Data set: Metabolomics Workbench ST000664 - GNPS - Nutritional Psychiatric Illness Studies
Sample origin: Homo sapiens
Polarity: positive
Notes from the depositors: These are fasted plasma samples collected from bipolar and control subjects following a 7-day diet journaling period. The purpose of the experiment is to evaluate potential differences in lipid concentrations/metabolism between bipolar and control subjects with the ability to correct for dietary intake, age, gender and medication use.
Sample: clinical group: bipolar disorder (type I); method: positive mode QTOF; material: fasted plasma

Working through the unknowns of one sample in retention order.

{"spectrum": 1, "parentMz": 400.3067, "rtS": 77, "msms": [[57.0746, 2.8], [59.0625, 6.3], [89.0623, 4.1], [102.0987, 3.2], [107.0852, 3.3], [119.0861, 2.7], [119.0924, 2.1], [120.0900, 3.9], [121.0647, 11.7, "C8H9O+"], [133.0887, 5.1], [135.0809, 2.2], [136.0828, 3.1], [149.0925, 3.1], [165.0918, 11.3, "C10H13O2+"], [177.1131, 3.0], [189.1700, 2.1], [199.0739, 7.3], [200.0694, 3.2], [209.1138, 7.0], [210.1113, 4.6], [220.1253, 2.2], [233.1897, 5.1], [265.1339, 2.5], [271.1549, 84.1, "C14H23O5+"], [277.2172, 3.1], [299.1629, 2.6], [300.1542, 2.2], [300.1677, 6.3], [303.2871, 4.4], [339.9576, 4.9], [365.3062, 2.9], [383.1898, 2.2], [383.2792, 100.0, "C22H39O5+"], [400.3089, 70.5, "C22H42NO5+ precursor"]]}
Assignment: [M+NH4]+ of C22H38O5; best candidate, uncertain: Triton X-45(n=4), CC(C)(C)CC(C)(C)c1ccc(OCCOCCOCCOCCO)cc1. Likely class: Benzene and substituted derivatives.
Candidates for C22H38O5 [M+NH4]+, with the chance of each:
  Triton X-45(n=4), CC(C)(C)CC(C)(C)c1ccc(OCCOCCOCCOCCO)cc1: 66%
  CCCCCC(C)(C)c1ccc(OCCOCCOCCOCCO)cc1: 3%
  other: 31%

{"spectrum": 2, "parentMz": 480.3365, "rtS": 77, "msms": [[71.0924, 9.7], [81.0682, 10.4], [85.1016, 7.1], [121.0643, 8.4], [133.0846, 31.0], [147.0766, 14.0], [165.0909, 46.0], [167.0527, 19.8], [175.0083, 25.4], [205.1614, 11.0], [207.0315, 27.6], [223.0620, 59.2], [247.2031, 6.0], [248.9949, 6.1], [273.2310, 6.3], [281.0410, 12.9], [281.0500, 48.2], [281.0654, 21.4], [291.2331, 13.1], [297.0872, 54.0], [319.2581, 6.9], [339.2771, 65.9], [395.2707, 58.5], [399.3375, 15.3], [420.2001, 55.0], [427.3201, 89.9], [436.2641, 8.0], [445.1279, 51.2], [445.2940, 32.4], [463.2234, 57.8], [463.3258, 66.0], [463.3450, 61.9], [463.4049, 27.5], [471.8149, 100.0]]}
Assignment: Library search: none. No confident formula. Low-mass fragments fit 147.0766 C5H11N2O3+, 85.1016 C6H13+.

{"spectrum": 3, "parentMz": 488.3572, "rtS": 78, "msms": [[89.0593, 4.2], [121.0688, 3.3], [133.0881, 5.8], [147.0714, 2.0], [165.0904, 7.7, "C10H13O2+"], [177.1121, 2.1], [195.0412, 2.2], [209.1077, 1.9], [209.1191, 1.1], [221.1403, 3.1], [233.1916, 3.7, "C16H25O+"], [253.1453, 2.1, "C14H21O4+"], [277.2180, 9.0], [321.2278, 2.7, "C16H33O6+"], [359.2039, 22.0], [391.3322, 1.3], [391.3559, 3.5], [417.3841, 2.0], [428.0243, 2.8], [435.3708, 3.8], [453.3939, 3.9], [471.3308, 49.5, "C26H47O7+"], [488.3581, 100.0, "C26H50NO7+ precursor"]]}
Assignment: C26H50NO7+; most likely C26H46O7 as [M+NH4]+. No structure assigned. A better scan would help confirm this.
Candidates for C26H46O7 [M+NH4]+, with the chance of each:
  CC(C)(C)CC(C)(C)c1ccc(OCCOCCOCCOCCOCCOCCO)cc1: 47%
  other: 53%

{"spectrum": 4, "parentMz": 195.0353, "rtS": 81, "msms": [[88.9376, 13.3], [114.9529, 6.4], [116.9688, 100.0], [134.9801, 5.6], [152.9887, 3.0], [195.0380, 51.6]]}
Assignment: Likely inorganic or metal-containing ion.

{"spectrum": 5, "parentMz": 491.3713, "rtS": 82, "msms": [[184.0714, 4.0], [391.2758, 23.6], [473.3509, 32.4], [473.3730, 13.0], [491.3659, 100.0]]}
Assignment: Best ion formula, uncertain: C30H51O5+. A better scan would help confirm this.

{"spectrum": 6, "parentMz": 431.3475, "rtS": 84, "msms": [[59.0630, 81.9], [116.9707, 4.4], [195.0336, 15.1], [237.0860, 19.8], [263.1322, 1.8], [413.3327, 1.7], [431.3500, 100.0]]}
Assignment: Best ion formula, uncertain: C23H47N2O5+. This ion alone may not settle the call.

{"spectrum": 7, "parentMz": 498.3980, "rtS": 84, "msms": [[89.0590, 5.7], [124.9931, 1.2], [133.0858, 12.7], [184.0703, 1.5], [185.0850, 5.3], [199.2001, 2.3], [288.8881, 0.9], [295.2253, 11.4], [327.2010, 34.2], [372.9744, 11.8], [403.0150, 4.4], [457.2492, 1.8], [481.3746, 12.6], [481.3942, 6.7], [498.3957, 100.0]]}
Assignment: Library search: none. No confident formula. Losses from the precursor: NH3 to 481.3746. Low-mass fragments fit 89.0590 C4H9O2+. Possible markers: 89.0590 (polyethylene glycol unit).

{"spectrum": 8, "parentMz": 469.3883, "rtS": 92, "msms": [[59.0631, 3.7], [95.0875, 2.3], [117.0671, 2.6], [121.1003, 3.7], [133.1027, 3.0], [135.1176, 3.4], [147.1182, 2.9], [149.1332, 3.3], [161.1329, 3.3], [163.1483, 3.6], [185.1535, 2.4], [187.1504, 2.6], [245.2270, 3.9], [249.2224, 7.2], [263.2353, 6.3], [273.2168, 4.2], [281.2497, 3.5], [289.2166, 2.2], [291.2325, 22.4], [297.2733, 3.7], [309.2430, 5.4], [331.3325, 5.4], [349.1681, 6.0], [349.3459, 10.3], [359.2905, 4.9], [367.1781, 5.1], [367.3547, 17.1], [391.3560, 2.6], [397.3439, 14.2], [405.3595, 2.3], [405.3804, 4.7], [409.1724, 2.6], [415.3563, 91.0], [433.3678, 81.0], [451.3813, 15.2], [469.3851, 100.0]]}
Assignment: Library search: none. No confident formula. Losses from the precursor: 2 H2O to 433.3678, 3 H2O to 415.3563.

{"spectrum": 9, "parentMz": 518.3194, "rtS": 92, "msms": [[86.0978, 0.7], [146.9818, 7.3, "C2H5NaO4P+"], [184.0716, 0.7], [313.2746, 12.4, "C19H37O3+"], [459.2484, 32.6, "C21H41NaO7P+"], [518.3204, 100.0, "C24H50NNaO7P+ precursor"]]}
Assignment: A weak lead: LPC 16:0, C24H50NO7P, [M+Na]+.

{"spectrum": 10, "parentMz": 570.3537, "rtS": 96, "msms": [[86.0964, 0.9, "C5H12N+"], [104.1085, 6.0], [124.9974, 1.7], [133.0856, 1.1], [166.0597, 1.1], [184.0729, 17.7, "C5H15NO4P+"], [221.2446, 0.7], [293.2146, 1.2], [371.2256, 5.6], [376.2661, 2.1], [419.1814, 1.0], [445.0021, 1.8], [469.3191, 0.5], [511.2779, 4.0], [517.3834, 1.1], [552.3434, 8.1, "C30H51NO6P+"], [553.4111, 2.1], [568.5103, 0.6], [570.3532, 100.0, "C30H53NO7P+ precursor"]]}
Assignment: C30H53NO7P+; most likely C30H52NO7P as [M+H]+. No structure assigned. A better scan would help confirm this.

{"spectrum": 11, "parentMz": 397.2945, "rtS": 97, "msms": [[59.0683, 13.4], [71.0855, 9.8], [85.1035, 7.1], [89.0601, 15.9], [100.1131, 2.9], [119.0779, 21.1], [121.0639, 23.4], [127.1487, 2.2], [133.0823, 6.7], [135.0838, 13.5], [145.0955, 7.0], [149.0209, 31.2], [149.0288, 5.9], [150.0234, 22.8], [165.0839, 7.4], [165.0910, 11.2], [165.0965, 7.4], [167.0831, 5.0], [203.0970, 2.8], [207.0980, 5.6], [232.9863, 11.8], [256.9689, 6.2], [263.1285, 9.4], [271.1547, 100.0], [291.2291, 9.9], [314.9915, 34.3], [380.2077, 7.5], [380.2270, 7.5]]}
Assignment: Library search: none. No confident formula. Low-mass fragments fit 89.0601 C4H9O2+, 71.0855 C5H11+. Possible markers: 89.0601 (polyethylene glycol unit).

{"spectrum": 12, "parentMz": 426.2991, "rtS": 97, "msms": [[55.0557, 3.5], [59.0617, 32.7], [83.0853, 7.6, "C6H11+"], [100.1117, 55.7, "C6H14N+"], [103.0357, 7.9], [103.0423, 2.4], [119.0864, 22.8, "C9H11+"], [203.1110, 5.1], [235.1412, 7.3], [351.3145, 2.2], [367.1794, 20.6], [373.3248, 6.9], [426.2979, 100.0, "C27H40NO3+ precursor"]]}
Assignment: Best ion formula, uncertain: C27H40NO3+. A better scan would help confirm this.

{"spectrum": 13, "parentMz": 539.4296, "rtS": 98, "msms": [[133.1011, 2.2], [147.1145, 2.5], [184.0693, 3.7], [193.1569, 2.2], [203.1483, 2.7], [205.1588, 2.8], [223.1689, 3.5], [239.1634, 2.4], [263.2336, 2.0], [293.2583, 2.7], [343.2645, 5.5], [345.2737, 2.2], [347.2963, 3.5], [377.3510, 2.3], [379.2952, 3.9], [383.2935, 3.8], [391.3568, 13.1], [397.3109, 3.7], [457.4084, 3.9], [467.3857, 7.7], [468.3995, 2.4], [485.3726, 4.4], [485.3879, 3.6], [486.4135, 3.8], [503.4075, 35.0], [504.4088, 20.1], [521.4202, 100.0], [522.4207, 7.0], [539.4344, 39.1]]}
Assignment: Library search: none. No confident formula. Losses from the precursor: H2O to 521.4202, 2 H2O to 503.4075.

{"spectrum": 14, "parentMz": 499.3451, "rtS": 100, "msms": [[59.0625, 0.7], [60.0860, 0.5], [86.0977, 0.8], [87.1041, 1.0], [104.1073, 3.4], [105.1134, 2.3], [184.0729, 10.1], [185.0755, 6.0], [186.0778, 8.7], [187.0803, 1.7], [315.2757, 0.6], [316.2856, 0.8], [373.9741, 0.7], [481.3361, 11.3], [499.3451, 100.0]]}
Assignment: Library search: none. No confident formula. Losses from the precursor: H2O to 481.3361. Low-mass fragments fit 105.1134 C3H13N4+, 104.1073 C5H14NO+. Possible markers: 104.1073 (choline).

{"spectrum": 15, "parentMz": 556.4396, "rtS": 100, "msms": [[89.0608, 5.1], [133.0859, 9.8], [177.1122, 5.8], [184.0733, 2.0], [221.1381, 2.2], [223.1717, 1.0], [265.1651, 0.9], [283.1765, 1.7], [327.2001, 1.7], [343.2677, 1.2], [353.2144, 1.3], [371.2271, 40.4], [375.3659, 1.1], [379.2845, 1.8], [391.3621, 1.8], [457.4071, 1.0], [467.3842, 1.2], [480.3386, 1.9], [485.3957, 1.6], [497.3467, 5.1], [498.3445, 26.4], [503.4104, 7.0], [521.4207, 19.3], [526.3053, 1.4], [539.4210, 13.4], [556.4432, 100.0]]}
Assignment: [M+NH4]+ of C28H58O9; a weak lead is Octaethylene glycol monododecyl ether, CCCCCCCCCCCCOCCOCCOCCOCCOCCOCCOCCOCCO or something close to it.
